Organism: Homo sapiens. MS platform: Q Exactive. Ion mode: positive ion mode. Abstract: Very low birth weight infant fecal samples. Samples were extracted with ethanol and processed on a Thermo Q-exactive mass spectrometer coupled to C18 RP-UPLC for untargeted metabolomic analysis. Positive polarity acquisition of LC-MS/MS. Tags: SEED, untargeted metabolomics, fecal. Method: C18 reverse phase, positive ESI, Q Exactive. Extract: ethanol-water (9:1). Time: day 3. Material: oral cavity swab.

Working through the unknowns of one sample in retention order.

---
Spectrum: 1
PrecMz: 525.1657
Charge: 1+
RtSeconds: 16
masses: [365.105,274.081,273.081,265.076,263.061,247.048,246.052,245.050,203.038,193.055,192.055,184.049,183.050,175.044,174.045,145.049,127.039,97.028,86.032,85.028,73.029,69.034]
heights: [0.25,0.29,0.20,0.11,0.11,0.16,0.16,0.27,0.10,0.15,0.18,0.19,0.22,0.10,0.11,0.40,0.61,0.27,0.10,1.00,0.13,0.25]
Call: Small ions: 85.028 C4H5O2+, 73.029 C3H5O2+.

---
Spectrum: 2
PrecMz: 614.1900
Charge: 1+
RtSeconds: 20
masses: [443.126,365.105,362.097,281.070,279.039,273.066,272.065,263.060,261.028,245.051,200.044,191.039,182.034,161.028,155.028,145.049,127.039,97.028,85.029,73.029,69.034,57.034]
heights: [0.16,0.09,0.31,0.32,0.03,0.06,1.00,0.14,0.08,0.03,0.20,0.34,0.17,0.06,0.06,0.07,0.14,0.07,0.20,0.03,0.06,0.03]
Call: Ion formula probably C21H37NNaO18+. Another ion of the same compound would help confirm this. Estimated probability 0.56.
Fragment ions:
69.034 = C4H5O+
85.029 = C4H5O2+
97.028 = C5H5O2+
127.039 = C6H7O3+
145.049 = C6H9O4+
263.060 = C6H15O11+
443.126 = C12H27O17+

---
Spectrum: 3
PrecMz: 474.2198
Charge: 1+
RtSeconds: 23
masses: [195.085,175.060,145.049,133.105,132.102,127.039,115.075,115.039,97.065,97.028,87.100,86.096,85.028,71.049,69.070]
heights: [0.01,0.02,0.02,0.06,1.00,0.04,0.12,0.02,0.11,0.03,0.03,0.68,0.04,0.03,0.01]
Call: Ion formula probably C18H36NO13+. Another ion of the same compound would help confirm this. Estimated probability 0.61.
Fragment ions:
86.096 = C5H12N+
97.065 = C6H9O+
115.075 = C6H11O2+
127.039 = C6H7O3+
132.102 = C6H14NO2+

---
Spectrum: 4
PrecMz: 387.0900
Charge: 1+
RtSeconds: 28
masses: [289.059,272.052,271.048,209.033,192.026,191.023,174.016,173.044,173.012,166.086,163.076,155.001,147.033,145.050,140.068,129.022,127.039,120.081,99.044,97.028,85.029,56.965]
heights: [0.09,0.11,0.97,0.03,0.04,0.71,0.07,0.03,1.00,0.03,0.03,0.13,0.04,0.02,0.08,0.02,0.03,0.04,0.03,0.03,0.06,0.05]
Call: Likely metal adduct ion. Estimated probability 0.70.

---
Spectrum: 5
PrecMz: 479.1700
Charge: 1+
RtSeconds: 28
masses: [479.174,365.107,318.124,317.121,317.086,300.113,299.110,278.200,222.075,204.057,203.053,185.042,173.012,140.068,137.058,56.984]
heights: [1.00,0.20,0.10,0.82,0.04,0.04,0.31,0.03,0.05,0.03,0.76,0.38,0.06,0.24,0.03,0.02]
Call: Losses from the precursor: C6H10O5 to 317.121, C6H12O6 to 299.110.

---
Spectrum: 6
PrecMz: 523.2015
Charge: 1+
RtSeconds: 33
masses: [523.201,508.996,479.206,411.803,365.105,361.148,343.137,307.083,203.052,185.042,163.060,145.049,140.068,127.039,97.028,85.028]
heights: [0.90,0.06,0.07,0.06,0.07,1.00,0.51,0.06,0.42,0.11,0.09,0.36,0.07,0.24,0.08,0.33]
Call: Losses from the precursor: C6H10O5 to 361.148, C6H12O6 to 343.137. Small ions: 85.028 C4H5O2+.

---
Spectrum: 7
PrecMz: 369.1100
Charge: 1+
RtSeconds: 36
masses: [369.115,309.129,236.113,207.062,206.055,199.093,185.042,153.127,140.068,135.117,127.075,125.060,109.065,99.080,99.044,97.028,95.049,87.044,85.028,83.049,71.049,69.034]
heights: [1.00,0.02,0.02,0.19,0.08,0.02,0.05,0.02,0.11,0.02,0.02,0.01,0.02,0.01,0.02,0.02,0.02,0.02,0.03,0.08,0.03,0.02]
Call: Small ions: 135.117 C10H15+, 87.044 C4H7O2+, 85.028 C4H5O2+.

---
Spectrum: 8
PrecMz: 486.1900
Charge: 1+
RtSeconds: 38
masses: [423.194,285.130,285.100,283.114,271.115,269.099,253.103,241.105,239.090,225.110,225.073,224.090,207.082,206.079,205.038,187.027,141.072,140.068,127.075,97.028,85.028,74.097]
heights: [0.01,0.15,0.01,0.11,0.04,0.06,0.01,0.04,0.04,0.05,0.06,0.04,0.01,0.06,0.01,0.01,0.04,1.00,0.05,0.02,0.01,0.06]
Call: Losses from the precursor: C8H13NO5 to 283.114. Small ions: 74.097 C4H12N+.

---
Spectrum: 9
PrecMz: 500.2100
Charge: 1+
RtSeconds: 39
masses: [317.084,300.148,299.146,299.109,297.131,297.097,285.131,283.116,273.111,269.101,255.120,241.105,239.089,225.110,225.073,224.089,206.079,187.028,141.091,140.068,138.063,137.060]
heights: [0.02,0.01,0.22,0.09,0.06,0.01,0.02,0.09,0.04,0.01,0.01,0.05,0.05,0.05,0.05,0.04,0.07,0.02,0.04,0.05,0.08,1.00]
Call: Ion formula probably C23H34NO11+. Another ion of the same compound would help confirm this. Estimated probability 0.62.
Fragment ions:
137.060 = C8H9O2+
141.091 = C8H13O2+
283.116 = C14H19O6+

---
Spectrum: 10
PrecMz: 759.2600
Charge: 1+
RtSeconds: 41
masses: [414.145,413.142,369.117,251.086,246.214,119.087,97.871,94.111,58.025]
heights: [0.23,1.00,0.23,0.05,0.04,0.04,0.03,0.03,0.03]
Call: Ranked ion formulas (unconfirmed): C41H43O14+ 0.13.

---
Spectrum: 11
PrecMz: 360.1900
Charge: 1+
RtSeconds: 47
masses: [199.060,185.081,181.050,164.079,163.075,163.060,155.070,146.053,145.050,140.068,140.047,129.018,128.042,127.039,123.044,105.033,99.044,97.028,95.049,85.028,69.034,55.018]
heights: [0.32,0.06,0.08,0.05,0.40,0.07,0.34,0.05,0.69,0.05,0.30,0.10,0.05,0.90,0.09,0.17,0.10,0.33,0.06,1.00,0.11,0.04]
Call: Small ions: 85.028 C4H5O2+. Ranked ion formulas (unconfirmed): C19H26N3O4+ 0.12.

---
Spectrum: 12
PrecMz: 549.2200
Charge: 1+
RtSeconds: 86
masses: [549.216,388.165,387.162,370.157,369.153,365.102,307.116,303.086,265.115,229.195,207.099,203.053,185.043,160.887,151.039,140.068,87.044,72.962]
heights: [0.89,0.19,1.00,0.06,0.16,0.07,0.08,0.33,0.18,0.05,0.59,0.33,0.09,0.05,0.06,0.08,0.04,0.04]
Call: Ranked ion formulas (unconfirmed): C28H34N2NaO8+ 0.09.

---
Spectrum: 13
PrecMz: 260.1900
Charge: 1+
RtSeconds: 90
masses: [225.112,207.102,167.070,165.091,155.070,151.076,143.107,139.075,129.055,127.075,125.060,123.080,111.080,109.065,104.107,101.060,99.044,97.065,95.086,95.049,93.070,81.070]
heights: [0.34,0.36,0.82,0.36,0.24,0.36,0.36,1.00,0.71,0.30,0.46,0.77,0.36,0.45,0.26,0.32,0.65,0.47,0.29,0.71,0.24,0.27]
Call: Small ions: 95.086 C7H11+, 81.070 C6H9+.

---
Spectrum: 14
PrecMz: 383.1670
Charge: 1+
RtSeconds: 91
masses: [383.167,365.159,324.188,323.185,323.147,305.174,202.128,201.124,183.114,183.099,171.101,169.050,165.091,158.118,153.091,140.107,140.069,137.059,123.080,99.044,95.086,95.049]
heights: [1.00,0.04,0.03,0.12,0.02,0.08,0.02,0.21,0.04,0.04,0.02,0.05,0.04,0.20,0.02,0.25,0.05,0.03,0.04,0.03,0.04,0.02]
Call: Losses from the precursor: H2O to 365.159. Small ions: 95.086 C7H11+.

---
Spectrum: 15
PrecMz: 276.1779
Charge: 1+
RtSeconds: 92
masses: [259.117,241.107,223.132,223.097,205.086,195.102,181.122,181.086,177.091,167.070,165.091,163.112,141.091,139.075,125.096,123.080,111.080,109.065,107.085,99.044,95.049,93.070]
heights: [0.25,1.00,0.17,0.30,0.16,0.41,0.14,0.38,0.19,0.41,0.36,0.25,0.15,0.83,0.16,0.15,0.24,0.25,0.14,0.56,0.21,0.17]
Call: Ion formula probably C13H26NO5+. A better scan would help confirm this. Estimated probability 0.74.
Fragment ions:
93.070 = C7H9+
95.049 = C6H7O+
99.044 = C5H7O2+
107.085 = C8H11+
109.065 = C7H9O+
111.080 = C7H11O+
139.075 = C8H11O2+
141.091 = C8H13O2+
163.112 = C11H15O+
165.091 = C10H13O2+
177.091 = C11H13O2+ loss of C2H13NO3
181.086 = C10H13O3+ loss of C3H13NO2
181.122 = C11H17O2+ loss of C2H9NO3
195.102 = C11H15O3+ loss of C2H11NO2
223.132 = C13H19O3+ loss of 2 H2O + NH3
